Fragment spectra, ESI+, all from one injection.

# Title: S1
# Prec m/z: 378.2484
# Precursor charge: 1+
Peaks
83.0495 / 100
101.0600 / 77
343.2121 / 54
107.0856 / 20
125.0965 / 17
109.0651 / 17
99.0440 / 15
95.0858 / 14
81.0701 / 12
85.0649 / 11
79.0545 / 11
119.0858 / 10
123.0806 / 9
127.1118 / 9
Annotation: Ion C18H36NO7+, likely [M+NH4]+ of C18H32O7; structure open. RT = 217 s.
Peak assignments: m/z 79.0545 C6H7+; m/z 81.0701 C6H9+; m/z 83.0495 C5H7O+; m/z 85.0649 C5H9O+; m/z 95.0858 C7H11+; m/z 99.0440 C5H7O2+; m/z 101.0600 C5H9O2+; m/z 107.0856 C8H11+; m/z 109.0651 C7H9O+; m/z 119.0858 C9H11+; m/z 123.0806 C8H11O+; m/z 127.1118 C8H15O+; m/z 343.2121 C18H31O6+

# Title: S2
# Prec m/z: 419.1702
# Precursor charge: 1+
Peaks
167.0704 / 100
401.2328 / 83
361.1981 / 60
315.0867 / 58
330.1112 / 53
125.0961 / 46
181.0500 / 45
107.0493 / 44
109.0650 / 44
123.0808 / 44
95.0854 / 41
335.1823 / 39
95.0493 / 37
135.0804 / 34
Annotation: Tentatively syringaresinol, COc1cc(C2OCC3C(c4cc(OC)c(O)c(OC)c4)OCC23)cc(OC)c1O (C22H26O8, [M+H]+). RT = 220 s.
Chance of each structure for C22H26O8 [M+H]+: syringaresinol, COc1cc(C2OCC3C(c4cc(OC)c(O)c(OC)c4)OCC23)cc(OC)c1O 0.58; not listed 0.42
Peak assignments: m/z 95.0493 C6H7O+; m/z 95.0854 C7H11+; m/z 107.0493 C7H7O+; m/z 109.0650 C7H9O+; m/z 123.0808 C8H11O+; m/z 167.0704 C9H11O3+; m/z 181.0500 C9H9O4+; m/z 315.0867 C17H15O6+; m/z 330.1112 C18H18O6+•

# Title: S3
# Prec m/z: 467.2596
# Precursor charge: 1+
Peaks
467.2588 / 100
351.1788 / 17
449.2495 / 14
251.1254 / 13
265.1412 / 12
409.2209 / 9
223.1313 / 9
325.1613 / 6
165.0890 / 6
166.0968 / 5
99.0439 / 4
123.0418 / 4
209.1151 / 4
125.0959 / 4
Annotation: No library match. No confident formula. Losses from the precursor: H2O to 449.2495. Small ions: 99.0439 C5H7O2+. RT = 227 s

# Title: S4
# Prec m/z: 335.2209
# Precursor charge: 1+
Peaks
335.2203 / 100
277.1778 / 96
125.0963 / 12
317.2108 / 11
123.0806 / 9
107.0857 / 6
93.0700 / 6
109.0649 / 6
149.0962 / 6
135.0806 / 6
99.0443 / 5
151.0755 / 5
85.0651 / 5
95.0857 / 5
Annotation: Tentative composition C20H31O4+. A better scan would help confirm this. RT = 233 s

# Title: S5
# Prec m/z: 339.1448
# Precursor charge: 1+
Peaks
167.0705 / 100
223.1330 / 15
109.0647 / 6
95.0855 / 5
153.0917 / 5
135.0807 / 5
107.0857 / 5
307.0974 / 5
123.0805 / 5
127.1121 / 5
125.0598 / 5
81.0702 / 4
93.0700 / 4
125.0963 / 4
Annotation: Tentative composition C17H23O7+. This spectrum alone may not be enough to confirm it. RT = 235 s.
Peak assignments: m/z 81.0702 C6H9+; m/z 93.0700 C7H9+; m/z 95.0855 C7H11+; m/z 107.0857 C8H11+; m/z 109.0647 C7H9O+; m/z 123.0805 C8H11O+; m/z 125.0598 C7H9O2+; m/z 127.1121 C8H15O+; m/z 153.0917 C9H13O2+; m/z 167.0705 C9H11O3+; m/z 223.1330 C13H19O3+

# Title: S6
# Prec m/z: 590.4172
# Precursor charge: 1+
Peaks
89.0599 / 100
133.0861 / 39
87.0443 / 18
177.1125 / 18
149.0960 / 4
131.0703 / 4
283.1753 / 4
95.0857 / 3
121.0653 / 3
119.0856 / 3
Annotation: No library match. No confident formula. Small ions: 133.0861 C6H13O3+, 89.0599 C4H9O2+, 87.0443 C4H7O2+. RT = 227 s

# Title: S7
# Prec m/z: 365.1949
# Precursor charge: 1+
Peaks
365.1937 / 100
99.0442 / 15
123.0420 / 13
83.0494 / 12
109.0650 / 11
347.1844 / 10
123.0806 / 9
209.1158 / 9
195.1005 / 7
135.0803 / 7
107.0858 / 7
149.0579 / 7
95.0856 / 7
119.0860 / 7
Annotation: Tentative composition C18H30NaO6+. A better scan would help confirm this. RT = 231 s.
Peak assignments: m/z 83.0494 C5H7O+; m/z 95.0856 C7H11+; m/z 99.0442 C5H7O2+; m/z 107.0858 C8H11+; m/z 109.0650 C7H9O+; m/z 119.0860 C9H11+; m/z 123.0420 C5H8NaO2+; m/z 123.0806 C8H11O+; m/z 149.0579 C7H10NaO2+; m/z 209.1158 C10H18NaO3+; m/z 347.1844 C18H28NaO5+; m/z 365.1937 precursor

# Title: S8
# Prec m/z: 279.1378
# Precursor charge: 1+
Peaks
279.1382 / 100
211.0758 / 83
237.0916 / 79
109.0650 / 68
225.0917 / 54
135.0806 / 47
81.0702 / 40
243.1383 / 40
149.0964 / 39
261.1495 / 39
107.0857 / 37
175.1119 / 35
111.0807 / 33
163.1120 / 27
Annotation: Tentative composition C19H19O2+. RT = 208 s.
Chance of each structure: Oc1ccc2cc1Oc1ccc(cc1)CCC(O)CCC=C2 as [M+H-H2O]+ (in silico) 0.05; Oc1ccc2cc1Oc1ccc(cc1)CCC=CC=CC2 as [M+H]+ 0.04; Oc1ccc2cc1Oc1ccc(cc1)CCC=CC(O)CC2 as [M+H-H2O]+ 0.03; not listed 0.88
Peak assignments: m/z 81.0702 C6H9+; m/z 107.0857 C8H11+; m/z 109.0650 C7H9O+; m/z 111.0807 C7H11O+; m/z 149.0964 C10H13O+; m/z 163.1120 C11H15O+; m/z 175.1119 C12H15O+; m/z 211.0758 C14H11O2+; m/z 225.0917 C15H13O2+; m/z 237.0916 C16H13O2+; m/z 279.1382 precursor

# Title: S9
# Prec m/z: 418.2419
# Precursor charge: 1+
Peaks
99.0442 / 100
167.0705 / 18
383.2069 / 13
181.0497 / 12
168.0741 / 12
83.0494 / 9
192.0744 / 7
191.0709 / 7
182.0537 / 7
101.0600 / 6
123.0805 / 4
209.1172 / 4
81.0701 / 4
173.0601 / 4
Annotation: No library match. No confident formula. Small ions: 101.0600 C5H9O2+, 99.0442 C5H7O2+, 83.0494 C5H7O+. RT = 235 s

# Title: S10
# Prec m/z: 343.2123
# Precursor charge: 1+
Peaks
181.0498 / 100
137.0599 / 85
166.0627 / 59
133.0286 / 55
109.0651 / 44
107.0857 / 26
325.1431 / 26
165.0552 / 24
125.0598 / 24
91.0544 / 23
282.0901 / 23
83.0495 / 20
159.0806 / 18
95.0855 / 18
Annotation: Tentative composition C18H31O6+. Another ion of the same compound would help confirm this. RT = 218 s.
Peak assignments: m/z 83.0495 C5H7O+; m/z 91.0544 C7H7+; m/z 95.0855 C7H11+; m/z 107.0857 C8H11+; m/z 109.0651 C7H9O+; m/z 125.0598 C7H9O2+; m/z 133.0286 C8H5O2+; m/z 137.0599 C8H9O2+; m/z 159.0806 C11H11O+; m/z 165.0552 C9H9O3+; m/z 166.0627 C9H10O3+•; m/z 181.0498 C9H9O4+

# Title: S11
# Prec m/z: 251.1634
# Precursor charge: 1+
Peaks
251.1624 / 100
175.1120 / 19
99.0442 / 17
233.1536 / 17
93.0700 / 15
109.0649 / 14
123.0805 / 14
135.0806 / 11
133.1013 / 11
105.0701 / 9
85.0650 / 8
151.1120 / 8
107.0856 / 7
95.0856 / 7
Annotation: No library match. No confident formula. Losses from the precursor: H2O to 233.1536. Small ions: 151.1120 C10H15O+, 133.1013 C10H13+, 123.0805 C8H11O+, 109.0649 C7H9O+, 107.0856 C8H11+, 105.0701 C8H9+, 99.0442 C5H7O2+, 95.0856 C7H11+, 93.0700 C7H9+, 85.0650 C5H9O+. RT = 233 s

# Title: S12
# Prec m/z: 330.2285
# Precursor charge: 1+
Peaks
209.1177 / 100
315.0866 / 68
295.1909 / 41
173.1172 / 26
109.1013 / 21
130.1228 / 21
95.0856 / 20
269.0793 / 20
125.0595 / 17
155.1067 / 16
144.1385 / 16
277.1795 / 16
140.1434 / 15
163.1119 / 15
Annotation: Tentative composition C17H32NO5+. RT = 228 s.
Peak assignments: m/z 95.0856 C7H11+; m/z 109.1013 C8H13+; m/z 125.0595 C7H9O2+; m/z 155.1067 C9H15O2+; m/z 163.1119 C11H15O+; m/z 173.1172 C9H17O3+; m/z 277.1795 C17H25O3+; m/z 295.1909 C17H27O4+

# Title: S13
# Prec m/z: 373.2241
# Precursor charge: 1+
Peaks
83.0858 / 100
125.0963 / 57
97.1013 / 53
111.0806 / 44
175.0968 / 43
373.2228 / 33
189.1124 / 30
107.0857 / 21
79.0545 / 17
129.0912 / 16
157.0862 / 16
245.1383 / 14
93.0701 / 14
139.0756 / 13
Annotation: Tentative composition C19H33O7+. A better scan would help confirm this. RT = 234 s.
Peak assignments: m/z 79.0545 C6H7+; m/z 83.0858 C6H11+; m/z 93.0701 C7H9+; m/z 97.1013 C7H13+; m/z 107.0857 C8H11+; m/z 111.0806 C7H11O+; m/z 129.0912 C7H13O2+; m/z 139.0756 C8H11O2+; m/z 157.0862 C8H13O3+; m/z 175.0968 C8H15O4+; m/z 189.1124 C9H17O4+; m/z 245.1383 C12H21O5+; m/z 373.2228 precursor

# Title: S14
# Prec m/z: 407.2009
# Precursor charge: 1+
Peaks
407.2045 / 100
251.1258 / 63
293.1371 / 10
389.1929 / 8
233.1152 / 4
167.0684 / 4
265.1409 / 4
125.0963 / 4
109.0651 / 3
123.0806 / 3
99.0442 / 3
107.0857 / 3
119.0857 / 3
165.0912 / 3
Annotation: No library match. Tentative formulas, best first: C15H32N2NaO9+ (score 0.13, explains 90%). Small ions: 123.0806 C8H11O+, 109.0651 C7H9O+. RT = 223 s

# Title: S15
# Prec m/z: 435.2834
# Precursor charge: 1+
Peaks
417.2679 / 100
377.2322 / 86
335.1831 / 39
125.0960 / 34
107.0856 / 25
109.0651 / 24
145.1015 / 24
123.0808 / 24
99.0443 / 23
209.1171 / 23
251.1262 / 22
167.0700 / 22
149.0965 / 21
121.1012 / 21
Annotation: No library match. No confident formula. Small ions: 149.0965 C10H13O+, 145.1015 C11H13+, 123.0808 C8H11O+, 121.1012 C9H13+, 109.0651 C7H9O+, 107.0856 C8H11+, 99.0443 C5H7O2+. RT = 226 s

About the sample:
Organism listed for the study: Homo sapiens
Acquired on: Q Exactive
Extract: ethanol
Material: surface swab
Setting: house
Project: Homechem LCMS data
